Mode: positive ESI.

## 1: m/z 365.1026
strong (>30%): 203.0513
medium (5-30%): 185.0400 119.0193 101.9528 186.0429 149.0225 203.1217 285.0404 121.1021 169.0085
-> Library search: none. No formula scored well. Neutral losses: C6H10O5 to 203.0513, C6H12O6 to 185.0400. Small ions: 121.1021 C9H13+. Retention 0.3 min.

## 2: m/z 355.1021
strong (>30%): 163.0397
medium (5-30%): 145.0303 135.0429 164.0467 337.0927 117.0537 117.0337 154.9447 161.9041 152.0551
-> Assigned ions: 337.0927 C16H17O8+, 163.0397 C9H7O3+, 135.0429 C8H7O2+. C16H19O9+; most likely C16H18O9 as [M+H]+. No structure assigned. Class: Cinnamic acids and derivatives. Retention 4.2 min.

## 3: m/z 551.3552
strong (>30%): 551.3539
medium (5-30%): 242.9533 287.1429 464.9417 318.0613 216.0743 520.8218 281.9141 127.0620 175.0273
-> Ion formula probably C29H52NaO8+. Another ion of the same compound would help confirm this. Retention 9.5 min.

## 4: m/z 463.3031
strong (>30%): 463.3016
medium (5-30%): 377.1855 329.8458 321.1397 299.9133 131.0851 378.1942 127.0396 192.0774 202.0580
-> Ion formula probably C25H44NaO6+. Another ion of the same compound would help confirm this. Retention 9.6 min.

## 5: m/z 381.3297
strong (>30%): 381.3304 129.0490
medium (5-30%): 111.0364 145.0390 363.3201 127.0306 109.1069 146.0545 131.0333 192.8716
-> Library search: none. No formula scored well. Neutral losses: H2O to 363.3201. Retention 9.9 min.

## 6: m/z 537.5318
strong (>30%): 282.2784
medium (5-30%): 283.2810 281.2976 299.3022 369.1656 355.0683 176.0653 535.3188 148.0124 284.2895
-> C34H69N2O2+; most likely C34H68N2O2 as [M+H]+. No structure assigned. A better scan would help confirm this. Retention 12.6 min.
Possible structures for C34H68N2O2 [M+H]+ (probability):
23% N-[2-(hexadecanoylamino)ethyl]hexadecanamide, CCCCCCCCCCCCCCCC(=O)NCCNC(=O)CCCCCCCCCCCCCCC
5% 2-hexyl-N-[2-(2-hexyldecanoylamino)ethyl]decanamide, CCCCCCCCC(CCCCCC)C(=O)NCCNC(=O)C(CCCCCC)CCCCCCCC
72% other

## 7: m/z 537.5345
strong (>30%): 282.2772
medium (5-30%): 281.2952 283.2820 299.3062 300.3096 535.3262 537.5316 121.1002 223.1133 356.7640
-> C34H69N2O2+; most likely C34H68N2O2 as [M+H]+. No structure assigned. A better scan would help confirm this. Retention 12.6 min.
Possible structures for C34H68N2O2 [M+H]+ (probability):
23% N-[2-(hexadecanoylamino)ethyl]hexadecanamide, CCCCCCCCCCCCCCCC(=O)NCCNC(=O)CCCCCCCCCCCCCCC
4% 2-hexyl-N-[2-(2-hexyldecanoylamino)ethyl]decanamide, CCCCCCCCC(CCCCCC)C(=O)NCCNC(=O)C(CCCCCC)CCCCCCCC
73% other

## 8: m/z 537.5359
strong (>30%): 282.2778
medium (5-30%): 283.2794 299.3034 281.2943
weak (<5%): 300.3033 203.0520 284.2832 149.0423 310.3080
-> Fragment formulas: 299.3034 C18H39N2O+, 282.2778 C18H36NO+, 281.2943 C18H37N2+. [M+H]+ of C34H68N2O2; a weak lead is N-[2-(hexadecanoylamino)ethyl]hexadecanamide, CCCCCCCCCCCCCCCC(=O)NCCNC(=O)CCCCCCCCCCCCCCC or something close to it. Class: Fatty Acyls. Retention 12.7 min.
Possible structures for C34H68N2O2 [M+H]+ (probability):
64% N-[2-(hexadecanoylamino)ethyl]hexadecanamide, CCCCCCCCCCCCCCCC(=O)NCCNC(=O)CCCCCCCCCCCCCCC
36% other

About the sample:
Acquired on: maXis Impact
Run type: blank
Method: C18 reversed-phase, positive polarity, maXis Impact
Data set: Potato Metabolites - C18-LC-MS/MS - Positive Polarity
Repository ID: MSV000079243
